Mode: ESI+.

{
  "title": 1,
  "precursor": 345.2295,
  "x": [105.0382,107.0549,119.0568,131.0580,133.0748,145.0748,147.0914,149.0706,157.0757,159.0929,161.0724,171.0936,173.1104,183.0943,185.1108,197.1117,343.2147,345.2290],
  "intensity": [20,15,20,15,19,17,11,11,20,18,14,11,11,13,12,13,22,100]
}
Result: Formula: undetermined. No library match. RT = 268 s

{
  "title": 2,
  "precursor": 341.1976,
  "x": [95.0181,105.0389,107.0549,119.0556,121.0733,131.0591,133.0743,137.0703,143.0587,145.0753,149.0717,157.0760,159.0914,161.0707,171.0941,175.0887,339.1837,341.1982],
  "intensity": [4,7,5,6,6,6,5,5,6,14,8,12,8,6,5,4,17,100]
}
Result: Formula: undetermined. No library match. RT = 268 s

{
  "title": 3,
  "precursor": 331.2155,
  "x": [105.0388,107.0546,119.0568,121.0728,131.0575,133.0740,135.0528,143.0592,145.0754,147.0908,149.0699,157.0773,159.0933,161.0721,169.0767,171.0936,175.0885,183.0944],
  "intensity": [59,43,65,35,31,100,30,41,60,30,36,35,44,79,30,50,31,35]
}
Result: Formula: undetermined. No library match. RT = 270 s

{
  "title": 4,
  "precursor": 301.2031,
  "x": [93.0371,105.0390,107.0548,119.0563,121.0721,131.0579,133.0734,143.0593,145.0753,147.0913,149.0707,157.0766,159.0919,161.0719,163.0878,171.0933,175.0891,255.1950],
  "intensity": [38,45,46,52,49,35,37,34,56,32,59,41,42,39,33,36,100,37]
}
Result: Formula: undetermined. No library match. RT = 276 s

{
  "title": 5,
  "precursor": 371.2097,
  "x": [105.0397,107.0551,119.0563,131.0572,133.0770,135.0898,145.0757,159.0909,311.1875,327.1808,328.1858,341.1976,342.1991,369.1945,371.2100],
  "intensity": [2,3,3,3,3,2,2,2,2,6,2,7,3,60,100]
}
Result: Precursor loses CH2O to 341.1976. Candidate ion formulas, none certain: C18H32N2O4P+ 0.15. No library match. RT = 276 s

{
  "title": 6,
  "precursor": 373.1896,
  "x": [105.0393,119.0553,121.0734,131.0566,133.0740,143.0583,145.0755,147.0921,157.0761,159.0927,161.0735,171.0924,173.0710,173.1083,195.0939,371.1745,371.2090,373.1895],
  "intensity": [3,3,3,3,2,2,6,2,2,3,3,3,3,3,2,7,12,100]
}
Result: Low-mass fragments fit 145.0755 C9H9N2+. Formula: undetermined. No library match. RT = 283 s

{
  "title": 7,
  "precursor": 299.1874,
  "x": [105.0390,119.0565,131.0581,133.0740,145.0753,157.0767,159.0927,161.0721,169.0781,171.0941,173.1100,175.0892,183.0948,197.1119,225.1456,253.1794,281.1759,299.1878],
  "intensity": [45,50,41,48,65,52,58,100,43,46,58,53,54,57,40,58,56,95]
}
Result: Precursor loses H2O to 281.1759. Formula: undetermined. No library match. RT = 289 s

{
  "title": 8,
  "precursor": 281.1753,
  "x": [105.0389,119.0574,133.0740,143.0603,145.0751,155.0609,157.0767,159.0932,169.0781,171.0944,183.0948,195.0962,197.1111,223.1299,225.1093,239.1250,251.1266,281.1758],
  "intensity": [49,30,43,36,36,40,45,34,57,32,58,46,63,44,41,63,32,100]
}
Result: Low-mass fragments fit 155.0609 C10H7N2+. Formula: undetermined. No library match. RT = 292 s

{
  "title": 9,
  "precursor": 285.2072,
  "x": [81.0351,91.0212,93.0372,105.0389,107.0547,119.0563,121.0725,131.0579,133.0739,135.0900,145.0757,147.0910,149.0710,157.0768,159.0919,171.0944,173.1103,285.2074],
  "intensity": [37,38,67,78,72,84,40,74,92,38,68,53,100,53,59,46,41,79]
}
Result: Low-mass fragments fit 145.0757 C9H9N2+. Formula: undetermined. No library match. RT = 293 s

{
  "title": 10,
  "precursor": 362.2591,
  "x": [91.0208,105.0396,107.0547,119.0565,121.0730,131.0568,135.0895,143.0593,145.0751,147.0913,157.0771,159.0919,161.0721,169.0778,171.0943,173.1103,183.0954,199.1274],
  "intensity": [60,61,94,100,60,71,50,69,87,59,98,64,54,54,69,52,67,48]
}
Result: Formula: undetermined. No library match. RT = 294 s

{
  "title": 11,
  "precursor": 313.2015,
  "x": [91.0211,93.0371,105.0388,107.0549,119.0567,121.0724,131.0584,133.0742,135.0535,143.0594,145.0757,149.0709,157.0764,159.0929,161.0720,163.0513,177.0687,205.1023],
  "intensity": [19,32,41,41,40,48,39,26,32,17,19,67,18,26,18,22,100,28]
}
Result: Low-mass fragments fit 145.0757 C9H9N2+. Formula: undetermined. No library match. RT = 296 s

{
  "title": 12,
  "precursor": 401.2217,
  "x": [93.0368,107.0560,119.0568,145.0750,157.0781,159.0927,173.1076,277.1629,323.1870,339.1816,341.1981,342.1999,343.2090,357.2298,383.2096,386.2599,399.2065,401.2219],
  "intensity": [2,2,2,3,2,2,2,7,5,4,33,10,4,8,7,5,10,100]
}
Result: Precursor loses H2O to 383.2096. Formula: undetermined. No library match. RT = 301 s

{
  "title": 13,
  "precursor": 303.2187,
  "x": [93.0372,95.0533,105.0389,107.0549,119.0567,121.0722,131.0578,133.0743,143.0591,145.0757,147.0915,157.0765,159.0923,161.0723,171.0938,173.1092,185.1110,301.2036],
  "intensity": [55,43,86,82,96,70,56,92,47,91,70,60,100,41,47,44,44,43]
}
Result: Low-mass fragments fit 145.0757 C9H9N2+. Formula: undetermined. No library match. RT = 302 s

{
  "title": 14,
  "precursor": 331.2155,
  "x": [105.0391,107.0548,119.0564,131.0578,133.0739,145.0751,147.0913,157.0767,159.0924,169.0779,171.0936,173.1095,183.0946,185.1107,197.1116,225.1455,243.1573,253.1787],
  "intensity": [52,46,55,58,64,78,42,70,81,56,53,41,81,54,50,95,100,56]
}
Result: Formula: undetermined. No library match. RT = 305 s

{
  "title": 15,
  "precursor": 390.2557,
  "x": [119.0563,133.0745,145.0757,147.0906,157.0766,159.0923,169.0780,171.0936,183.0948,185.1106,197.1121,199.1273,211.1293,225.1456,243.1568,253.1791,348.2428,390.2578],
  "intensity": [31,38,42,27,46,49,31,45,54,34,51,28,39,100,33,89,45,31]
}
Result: Low-mass fragments fit 145.0757 C9H9N2+. Formula: undetermined. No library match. RT = 305 s

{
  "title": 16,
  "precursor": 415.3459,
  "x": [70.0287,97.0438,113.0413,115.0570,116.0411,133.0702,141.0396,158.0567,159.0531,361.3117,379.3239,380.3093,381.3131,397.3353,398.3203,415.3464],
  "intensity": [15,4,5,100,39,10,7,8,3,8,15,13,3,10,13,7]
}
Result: Precursor loses 2 H2O to 379.3239. Low-mass fragments fit 70.0287 C3H4NO+. Formula: undetermined. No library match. RT = 308 s

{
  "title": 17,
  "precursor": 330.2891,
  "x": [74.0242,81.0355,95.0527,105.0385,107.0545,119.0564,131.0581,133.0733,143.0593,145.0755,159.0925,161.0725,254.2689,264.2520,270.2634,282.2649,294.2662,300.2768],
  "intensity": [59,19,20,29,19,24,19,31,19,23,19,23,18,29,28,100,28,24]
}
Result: Precursor loses CH2O to 300.2768, 2 H2O to 294.2662. Low-mass fragments fit 145.0755 C9H9N2+, 74.0242 C2H4NO2+. Formula: undetermined. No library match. RT = 309 s

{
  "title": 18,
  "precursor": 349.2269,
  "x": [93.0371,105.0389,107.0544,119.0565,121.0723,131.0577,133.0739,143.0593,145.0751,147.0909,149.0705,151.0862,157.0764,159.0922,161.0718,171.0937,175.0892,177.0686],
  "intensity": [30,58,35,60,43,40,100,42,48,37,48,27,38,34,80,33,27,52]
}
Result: Low-mass fragments fit 151.0862 C8H11N2O+. Formula: undetermined. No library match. RT = 310 s

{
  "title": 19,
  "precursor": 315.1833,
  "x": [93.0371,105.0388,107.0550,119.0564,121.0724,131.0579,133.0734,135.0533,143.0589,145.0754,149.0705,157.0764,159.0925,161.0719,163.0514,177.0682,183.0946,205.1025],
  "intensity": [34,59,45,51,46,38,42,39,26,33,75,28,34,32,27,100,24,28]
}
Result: Formula: undetermined. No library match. RT = 311 s

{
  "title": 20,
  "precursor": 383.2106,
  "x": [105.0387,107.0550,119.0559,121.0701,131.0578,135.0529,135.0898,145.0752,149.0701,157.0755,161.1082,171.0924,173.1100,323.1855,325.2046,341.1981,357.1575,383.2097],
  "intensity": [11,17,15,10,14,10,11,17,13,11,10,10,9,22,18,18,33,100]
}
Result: Formula: undetermined. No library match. RT = 312 s

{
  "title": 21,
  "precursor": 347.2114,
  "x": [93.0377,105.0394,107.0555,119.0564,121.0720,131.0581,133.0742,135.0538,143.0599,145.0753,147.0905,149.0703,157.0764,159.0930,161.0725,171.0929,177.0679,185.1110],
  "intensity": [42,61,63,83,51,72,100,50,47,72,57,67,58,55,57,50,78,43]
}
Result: Formula: undetermined. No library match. RT = 314 s

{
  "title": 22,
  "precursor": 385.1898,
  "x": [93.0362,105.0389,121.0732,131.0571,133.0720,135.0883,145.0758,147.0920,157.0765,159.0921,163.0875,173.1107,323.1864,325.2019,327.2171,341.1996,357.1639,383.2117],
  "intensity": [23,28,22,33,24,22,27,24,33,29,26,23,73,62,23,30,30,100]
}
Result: Precursor loses CO2 to 341.1996. Low-mass fragments fit 145.0758 C9H9N2+. Formula: undetermined. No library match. RT = 315 s

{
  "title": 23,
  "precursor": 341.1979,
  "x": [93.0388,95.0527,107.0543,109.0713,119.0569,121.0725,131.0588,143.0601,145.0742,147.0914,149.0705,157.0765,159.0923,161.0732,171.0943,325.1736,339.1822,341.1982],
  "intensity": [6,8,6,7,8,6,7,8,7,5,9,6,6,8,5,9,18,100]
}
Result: Low-mass fragments fit 149.0705 C8H9N2O+. Formula: undetermined. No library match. RT = 316 s

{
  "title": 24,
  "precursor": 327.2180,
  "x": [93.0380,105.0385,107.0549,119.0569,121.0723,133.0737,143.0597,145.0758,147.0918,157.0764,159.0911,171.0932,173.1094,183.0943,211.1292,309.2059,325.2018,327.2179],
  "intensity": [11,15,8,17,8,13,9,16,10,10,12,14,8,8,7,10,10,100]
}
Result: Precursor loses H2O to 309.2059. Low-mass fragments fit 145.0758 C9H9N2+. Formula: undetermined. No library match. RT = 319 s

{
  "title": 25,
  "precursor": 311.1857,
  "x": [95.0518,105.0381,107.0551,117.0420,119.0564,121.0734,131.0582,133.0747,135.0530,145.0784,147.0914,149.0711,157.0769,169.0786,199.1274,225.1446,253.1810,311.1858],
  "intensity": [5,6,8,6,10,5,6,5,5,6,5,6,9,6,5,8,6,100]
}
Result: Formula: undetermined. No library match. RT = 319 s

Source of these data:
Organism or sample type: Sarcophyton glaucum
Mass spectrometer: maXis
Preparation in this study: Dried coral extracted with dichloromethane-methanol (1:1); reverse-phase C18 LC, ESI positive mode on a Bruker maXis QTOF.
Extract: dichloromethane-methanol (1:1)
Material: soft coral, dried
Setting: marine, 5-30 m depth
Method: C18 reverse phase, ESI positive, maXis
Study: Indonesian Marine Soft Coral in Sabang Island 2020
